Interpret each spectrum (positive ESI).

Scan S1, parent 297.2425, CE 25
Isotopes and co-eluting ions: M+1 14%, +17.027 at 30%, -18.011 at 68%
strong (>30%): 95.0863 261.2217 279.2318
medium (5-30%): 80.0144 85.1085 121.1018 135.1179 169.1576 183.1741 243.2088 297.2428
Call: Composition C18H33O3+; not identified further. This scan alone may not settle the call. Retention time: 6.6 min.

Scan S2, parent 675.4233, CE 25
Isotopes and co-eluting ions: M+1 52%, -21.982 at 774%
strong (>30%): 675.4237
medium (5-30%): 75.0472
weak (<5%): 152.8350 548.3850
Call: Best ion formula, uncertain: C40H60NaO7+. Another ion of the same compound would help confirm this. Retention time: 6.6 min.

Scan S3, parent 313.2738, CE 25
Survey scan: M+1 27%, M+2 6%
strong (>30%): 95.0857 [C7H11+] 313.2746 [C19H37O3+ (precursor)]
medium (5-30%): 81.0708 [C6H9+] 115.0557 297.9868
Call: Best ion formula, uncertain: C19H37O3+. Retention time: 6.6 min.
Candidates for C19H38O4 [M+H-H2O]+, with the chance of each: 2,4-dihydroxyheptadecyl acetate, CCCCCCCCCCCCCC(O)CC(O)COC(C)=O (0.12); not listed (0.88)

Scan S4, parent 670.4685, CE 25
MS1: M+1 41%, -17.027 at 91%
strong (>30%): 119.0859 [C9H11+]
Call: Best ion formula, uncertain: C40H64NO7+. Retention time: 6.6 min.

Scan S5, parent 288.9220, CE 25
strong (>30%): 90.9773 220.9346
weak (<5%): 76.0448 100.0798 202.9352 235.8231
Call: Reads as inorganic or metal-containing ion. Retention time: 6.6 min.

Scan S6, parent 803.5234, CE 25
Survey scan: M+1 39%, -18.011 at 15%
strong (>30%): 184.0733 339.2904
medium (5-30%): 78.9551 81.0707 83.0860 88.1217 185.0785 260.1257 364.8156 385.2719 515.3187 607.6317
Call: Fragments with one fitting formula: 83.0860 C6H11+, 81.0707 C6H9+. No formula scored well. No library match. Retention time: 6.6 min.

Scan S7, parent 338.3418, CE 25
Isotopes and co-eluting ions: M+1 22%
strong (>30%): 88.1127 [C5H14N+] 97.1018 [C7H13+] 338.3420 [C22H44NO+ (precursor)]
medium (5-30%): 81.0707 [C6H9+] 83.0864 [C6H11+] 95.0864 [C7H11+] 109.1020 [C8H13+] 111.1173 [C8H15+] 114.0919 [C6H12NO+] 128.1065 135.1170 [C10H15+] 149.1333 [C11H17+] 303.3058 [C22H39+ (H2O + NH3 lost)] 321.3162 [C22H41O+ (NH3 lost)]
Call: Likely the lipid FA 22:1 amide (C22H43NO, [M+H]+). Retention time: 6.6 min.

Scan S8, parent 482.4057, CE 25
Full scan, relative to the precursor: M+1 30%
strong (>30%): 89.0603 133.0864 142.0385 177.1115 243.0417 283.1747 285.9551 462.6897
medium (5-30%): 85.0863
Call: Composition C25H56NO7+; not identified further. This scan alone may not settle the call. Retention time: 6.6 min.

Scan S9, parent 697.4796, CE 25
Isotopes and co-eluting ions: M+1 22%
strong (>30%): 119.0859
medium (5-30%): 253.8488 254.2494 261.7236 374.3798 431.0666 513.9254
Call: Fragments with one fitting formula: 119.0859 C9H11+. Tentative formulas, best first: C41H65N2O7+, score 0.13. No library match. Retention time: 6.6 min.

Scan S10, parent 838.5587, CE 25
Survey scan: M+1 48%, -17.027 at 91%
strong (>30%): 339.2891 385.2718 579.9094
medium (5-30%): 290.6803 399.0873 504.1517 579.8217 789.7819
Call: Best ion formula, uncertain: C46H81NO10P+. Retention time: 6.6 min.

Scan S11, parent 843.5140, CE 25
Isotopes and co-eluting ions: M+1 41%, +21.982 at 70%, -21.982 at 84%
strong (>30%): 120.9663 339.2900 [C21H39O3+] 385.2757 [C25H37O3+] 407.2560 [C18H41NaO6P+] 459.2495 [C21H41NaO7P+] 505.2326
medium (5-30%): 177.1060 182.2330 195.0028 273.8786 592.8557 635.4429 [C35H65NaO6P+] 843.5096 [C46H77NaO10P+ (precursor)]
Call: Best ion formula, uncertain: C46H77NaO10P+. Another ion of the same compound would help confirm this. Retention time: 6.5 min.

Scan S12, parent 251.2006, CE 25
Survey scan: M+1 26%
strong (>30%): 215.1798 [C16H23+ (2 H2O lost)] 241.9878 251.2014 [C16H27O2+ (precursor)]
medium (5-30%): 81.0706 [C6H9+] 93.0705 [C7H9+] 107.0857 [C8H11+] 113.0962 [C7H13O+] 119.0861 [C9H11+] 121.1017 [C9H13+] 133.1013 [C10H13+] 135.1171 [C10H15+] 149.0959 [C10H13O+] 223.9770 233.1900
Call: Composition C16H27O2+; not identified further. Retention time: 6.5 min.

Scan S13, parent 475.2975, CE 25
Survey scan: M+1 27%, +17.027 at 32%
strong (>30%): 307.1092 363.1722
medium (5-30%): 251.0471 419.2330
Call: Best ion formula, uncertain: C28H44O4P+. Another ion of the same compound would help confirm this. Retention time: 6.6 min.

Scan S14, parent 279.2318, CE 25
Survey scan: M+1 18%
strong (>30%): 80.9485 81.0707 [C6H9+] 95.0862 [C7H11+] 109.1014 [C8H13+] 141.1277 [C9H17O+] 149.0238 243.2115 [C18H27+ (2 H2O lost)] 261.2216 279.2316 [C18H31O2+ (precursor)]
medium (5-30%): 90.9777 93.0705 [C7H9+] 107.0856 [C8H11+] 155.1436 [C10H19O+] 238.8554
Call: Composition C18H31O2+; not identified further. Retention time: 6.6 min.

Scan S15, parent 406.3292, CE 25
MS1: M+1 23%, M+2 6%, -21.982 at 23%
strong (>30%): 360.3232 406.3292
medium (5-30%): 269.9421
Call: Best ion formula, uncertain: C23H45NNaO3+. This scan alone may not settle the call. Retention time: 6.6 min.

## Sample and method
Source: Homo sapiens
MS platform: Thermo Q Exactive Orbitrap
Sample metadata: a blank or control run
Material: renal cancer cells
Extract: methanol-chloroform lipid extraction
Method: positive ion mode
Genotype: control shRNA (shNC)
Medium: DMEM with 10% fetal bovine serum
Strain: RCC4
Title: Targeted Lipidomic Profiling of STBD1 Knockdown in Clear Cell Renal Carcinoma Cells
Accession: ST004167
